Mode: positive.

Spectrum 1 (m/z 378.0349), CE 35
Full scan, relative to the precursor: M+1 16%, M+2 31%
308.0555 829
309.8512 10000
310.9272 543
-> Reads as inorganic or metal-containing ion. This scan alone may not settle the call. (p = 0.78). It comes off at 15.4 min.

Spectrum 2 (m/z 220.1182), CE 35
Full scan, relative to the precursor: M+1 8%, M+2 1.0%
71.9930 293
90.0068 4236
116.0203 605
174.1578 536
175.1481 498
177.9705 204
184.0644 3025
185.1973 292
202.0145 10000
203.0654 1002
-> Tentative composition C9H18NO5+. This scan alone may not settle the call. Much of the strong signal is not assigned to this ion. It comes off at 15.2 min.

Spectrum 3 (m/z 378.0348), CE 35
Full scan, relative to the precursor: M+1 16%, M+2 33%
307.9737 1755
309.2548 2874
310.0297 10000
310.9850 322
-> Reads as inorganic or metal-containing ion. This scan alone may not settle the call. (p = 0.78). It comes off at 15.7 min.

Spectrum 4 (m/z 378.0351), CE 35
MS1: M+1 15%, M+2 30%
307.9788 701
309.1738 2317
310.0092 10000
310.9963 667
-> Reads as inorganic or metal-containing ion. This scan alone may not settle the call. (p = 0.78). It comes off at 15.2 min.

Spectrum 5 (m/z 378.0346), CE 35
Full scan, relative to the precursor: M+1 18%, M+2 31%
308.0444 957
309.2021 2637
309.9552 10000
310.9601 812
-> Reads as inorganic or metal-containing ion. This scan alone may not settle the call. (p = 0.78). It comes off at 15.5 min.

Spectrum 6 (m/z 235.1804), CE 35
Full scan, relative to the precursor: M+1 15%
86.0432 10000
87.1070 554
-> Tentative composition C14H23N2O+. Much of the strong signal is not assigned to this ion. It comes off at 15.8 min.

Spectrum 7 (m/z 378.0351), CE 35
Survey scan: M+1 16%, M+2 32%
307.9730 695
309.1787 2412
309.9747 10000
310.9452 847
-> Reads as inorganic or metal-containing ion. (p = 0.80). It comes off at 15.2 min.

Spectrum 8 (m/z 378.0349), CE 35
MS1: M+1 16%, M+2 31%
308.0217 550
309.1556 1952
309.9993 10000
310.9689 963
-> Reads as inorganic or metal-containing ion. This scan alone may not settle the call. (p = 0.78). It comes off at 15.8 min.

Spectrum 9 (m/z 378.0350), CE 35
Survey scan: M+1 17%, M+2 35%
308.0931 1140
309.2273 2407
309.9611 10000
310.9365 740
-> Reads as inorganic or metal-containing ion. This scan alone may not settle the call. (p = 0.78). It comes off at 15.8 min.

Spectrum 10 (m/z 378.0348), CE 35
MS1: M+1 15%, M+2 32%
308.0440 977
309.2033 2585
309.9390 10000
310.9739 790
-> Reads as inorganic or metal-containing ion. (p = 0.80). It comes off at 15.6 min.

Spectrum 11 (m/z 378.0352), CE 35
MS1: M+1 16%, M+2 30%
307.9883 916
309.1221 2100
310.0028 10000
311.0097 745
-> Reads as inorganic or metal-containing ion. This scan alone may not settle the call. (p = 0.78). It comes off at 15.3 min.

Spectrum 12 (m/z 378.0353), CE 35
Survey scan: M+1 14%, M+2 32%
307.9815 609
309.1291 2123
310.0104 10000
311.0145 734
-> Reads as inorganic or metal-containing ion. This scan alone may not settle the call. (p = 0.78). It comes off at 15.2 min.

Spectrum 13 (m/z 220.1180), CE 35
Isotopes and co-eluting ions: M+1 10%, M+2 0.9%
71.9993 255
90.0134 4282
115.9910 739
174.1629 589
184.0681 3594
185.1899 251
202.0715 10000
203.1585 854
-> Tentative composition C9H18NO5+. This scan alone may not settle the call. Much of the strong signal is not assigned to this ion. It comes off at 15.1 min.

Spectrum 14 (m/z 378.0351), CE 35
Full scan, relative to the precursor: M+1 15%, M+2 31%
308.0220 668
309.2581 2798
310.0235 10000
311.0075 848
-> Reads as inorganic or metal-containing ion. This scan alone may not settle the call. (p = 0.78). It comes off at 15.3 min.

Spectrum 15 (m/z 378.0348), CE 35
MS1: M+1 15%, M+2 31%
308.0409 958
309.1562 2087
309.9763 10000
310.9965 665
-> Reads as inorganic or metal-containing ion. This scan alone may not settle the call. (p = 0.78). It comes off at 15.6 min.

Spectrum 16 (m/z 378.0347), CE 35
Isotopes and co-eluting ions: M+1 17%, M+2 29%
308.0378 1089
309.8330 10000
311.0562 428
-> Reads as inorganic or metal-containing ion. This scan alone may not settle the call. (p = 0.78). It comes off at 15.5 min.

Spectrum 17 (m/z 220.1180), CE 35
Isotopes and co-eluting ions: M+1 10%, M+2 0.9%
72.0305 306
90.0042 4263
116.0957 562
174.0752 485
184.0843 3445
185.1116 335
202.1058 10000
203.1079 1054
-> Ion formula C9H18NO5+; adduct and structure open. This scan alone may not settle the call. (p = 0.91). It comes off at 15.2 min.
Peak assignments: 174.0752 = C7H12NO4+ (C2H6O lost); 202.1058 = C9H16NO4+ (H2O lost)
Structure candidates for C9H17NO5 [M+H]+, most likely first: pantothenic acid, CC(C)(CO)C(O)C(=O)NCCC(=O)O, p=0.36; Hyacinthacine c4, CC1C(O)C(O)C2C(O)C(O)C(CO)N12, p=0.07; not listed, p=0.57

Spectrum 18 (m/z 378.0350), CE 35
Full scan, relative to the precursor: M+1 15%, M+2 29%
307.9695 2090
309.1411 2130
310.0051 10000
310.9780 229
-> Reads as inorganic or metal-containing ion. This scan alone may not settle the call. (p = 0.78). It comes off at 15.5 min.

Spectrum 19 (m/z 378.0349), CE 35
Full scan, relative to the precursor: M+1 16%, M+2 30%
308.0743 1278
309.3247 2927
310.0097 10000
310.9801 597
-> Reads as inorganic or metal-containing ion. This scan alone may not settle the call. (p = 0.78). It comes off at 15.6 min.

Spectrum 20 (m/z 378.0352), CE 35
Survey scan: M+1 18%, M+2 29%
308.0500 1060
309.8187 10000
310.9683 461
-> Reads as inorganic or metal-containing ion. This scan alone may not settle the call. (p = 0.78). It comes off at 15.4 min.

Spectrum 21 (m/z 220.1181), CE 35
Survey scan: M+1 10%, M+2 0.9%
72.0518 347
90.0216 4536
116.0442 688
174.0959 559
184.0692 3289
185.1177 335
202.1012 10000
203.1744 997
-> Tentative composition C9H18NO5+. This scan alone may not settle the call. Much of the strong signal is not assigned to this ion. It comes off at 15.1 min.

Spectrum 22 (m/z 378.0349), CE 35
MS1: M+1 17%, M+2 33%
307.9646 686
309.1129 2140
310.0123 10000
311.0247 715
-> Reads as inorganic or metal-containing ion. This scan alone may not settle the call. (p = 0.78). It comes off at 15.6 min.

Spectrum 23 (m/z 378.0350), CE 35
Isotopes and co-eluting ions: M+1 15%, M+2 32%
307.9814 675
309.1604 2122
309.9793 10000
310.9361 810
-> Reads as inorganic or metal-containing ion. (p = 0.80). It comes off at 15.3 min.

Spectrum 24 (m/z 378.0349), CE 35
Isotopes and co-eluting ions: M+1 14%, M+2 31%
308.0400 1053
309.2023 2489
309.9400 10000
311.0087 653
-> Reads as inorganic or metal-containing ion. (p = 0.80). It comes off at 15.7 min.

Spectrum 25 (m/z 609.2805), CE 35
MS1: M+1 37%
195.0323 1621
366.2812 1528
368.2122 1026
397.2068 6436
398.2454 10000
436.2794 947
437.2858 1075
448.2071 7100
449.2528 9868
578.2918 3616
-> [M+H]+ of C33H40N2O9; best candidate, uncertain: Reserpine, COC(=O)C1C2CC3c4[nH]c5cc(OC)ccc5c4CCN3CC2CC(OC(=O)c2cc(OC)c(OC)c(OC)c2)C1OC. This scan alone may not settle the call. (p = 0.52). It comes off at 15.8 min.
Peak assignments: 366.2812 = C25H36NO+; 437.2858 = C32H37O+ (CH4N2O8 lost)
Structure candidates for C33H40N2O9 [M+H]+, most likely first: Reserpine, COC(=O)C1C2CC3c4[nH]c5cc(OC)ccc5c4CCN3CC2CC(OC(=O)c2cc(OC)c(OC)c(OC)c2)C1OC, p=0.52; Methoserpidine, COC(=O)C1C2CC3c4[nH]c5ccc(OC)cc5c4CCN3CC2CC(OC(=O)c2cc(OC)c(OC)c(OC)c2)C1OC, p=0.07; not listed, p=0.41

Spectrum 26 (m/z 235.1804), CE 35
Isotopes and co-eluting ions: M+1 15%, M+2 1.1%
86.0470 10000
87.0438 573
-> Tentative composition C14H23N2O+. (p = 0.65). It comes off at 15.7 min.

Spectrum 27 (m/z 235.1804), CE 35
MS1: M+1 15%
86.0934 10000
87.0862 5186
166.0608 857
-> Tentative composition C14H23N2O+. Much of the strong signal is not assigned to this ion. It comes off at 15.7 min.

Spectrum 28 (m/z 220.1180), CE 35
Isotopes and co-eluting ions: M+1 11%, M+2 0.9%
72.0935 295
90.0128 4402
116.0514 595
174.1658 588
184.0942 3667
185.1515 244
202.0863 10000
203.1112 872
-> Tentative composition C9H18NO5+. This scan alone may not settle the call. Much of the strong signal is not assigned to this ion. It comes off at 15.2 min.

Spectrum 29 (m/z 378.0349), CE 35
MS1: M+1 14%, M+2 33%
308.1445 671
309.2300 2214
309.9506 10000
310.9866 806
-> Reads as inorganic or metal-containing ion. This scan alone may not settle the call. (p = 0.78). It comes off at 15.2 min.

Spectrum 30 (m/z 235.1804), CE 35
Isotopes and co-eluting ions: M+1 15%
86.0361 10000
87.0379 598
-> Tentative composition C14H23N2O+. Much of the strong signal is not assigned to this ion. It comes off at 15.4 min.

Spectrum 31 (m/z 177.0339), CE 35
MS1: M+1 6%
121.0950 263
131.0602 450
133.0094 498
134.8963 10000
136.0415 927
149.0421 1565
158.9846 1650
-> Reads as inorganic or metal-containing ion. This scan alone may not settle the call. (p = 0.78). It comes off at 15.8 min.

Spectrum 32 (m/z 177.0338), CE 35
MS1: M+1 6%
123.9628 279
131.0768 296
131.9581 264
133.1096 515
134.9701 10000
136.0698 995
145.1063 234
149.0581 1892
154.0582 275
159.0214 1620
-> Reads as inorganic or metal-containing ion. This scan alone may not settle the call. (p = 0.78). It comes off at 15.5 min.

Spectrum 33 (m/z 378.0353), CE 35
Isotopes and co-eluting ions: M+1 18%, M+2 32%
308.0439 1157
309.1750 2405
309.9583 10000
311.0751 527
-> Reads as inorganic or metal-containing ion. This scan alone may not settle the call. (p = 0.78). It comes off at 15.1 min.

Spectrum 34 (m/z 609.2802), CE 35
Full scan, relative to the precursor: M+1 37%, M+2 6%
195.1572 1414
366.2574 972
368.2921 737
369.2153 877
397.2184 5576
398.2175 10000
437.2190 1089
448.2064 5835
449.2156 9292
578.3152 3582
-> [M+H]+ of C33H40N2O9; best candidate, uncertain: Reserpine, COC(=O)C1C2CC3c4[nH]c5cc(OC)ccc5c4CCN3CC2CC(OC(=O)c2cc(OC)c(OC)c(OC)c2)C1OC. (p = 0.56). It comes off at 15.7 min.
Peak assignments: 398.2175 = C20H32NO7+; 437.2190 = C23H33O8+ (C10H8N2O lost)
Structure candidates for C33H40N2O9 [M+H]+, most likely first: Reserpine, COC(=O)C1C2CC3c4[nH]c5cc(OC)ccc5c4CCN3CC2CC(OC(=O)c2cc(OC)c(OC)c(OC)c2)C1OC, p=0.56; not listed, p=0.44

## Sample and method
Listed for the study as a whole: Jatropha curcas, blank sample
Mass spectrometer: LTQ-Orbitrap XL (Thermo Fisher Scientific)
Sample: tissue: fruit; dev stage: stage 4; isolate: KDRI2022_SE15_JC0004; organism: Jatropha curcas
Project: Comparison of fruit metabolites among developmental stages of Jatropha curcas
